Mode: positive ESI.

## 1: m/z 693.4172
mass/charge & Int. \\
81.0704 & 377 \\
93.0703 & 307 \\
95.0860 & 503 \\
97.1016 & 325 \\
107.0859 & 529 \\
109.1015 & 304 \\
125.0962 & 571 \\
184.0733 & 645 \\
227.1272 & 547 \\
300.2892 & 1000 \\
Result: Fragments with one fitting formula: 125.0962 C8H13O+, 109.1015 C8H13+, 107.0859 C8H11+, 97.1016 C7H13+, 95.0860 C7H11+, 93.0703 C7H9+, 81.0704 C6H9+. Formula: undetermined. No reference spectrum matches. Observed at 5.0 min.

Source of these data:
Organism: Homo sapiens
Mass spectrometer: Q Exactive
Preparation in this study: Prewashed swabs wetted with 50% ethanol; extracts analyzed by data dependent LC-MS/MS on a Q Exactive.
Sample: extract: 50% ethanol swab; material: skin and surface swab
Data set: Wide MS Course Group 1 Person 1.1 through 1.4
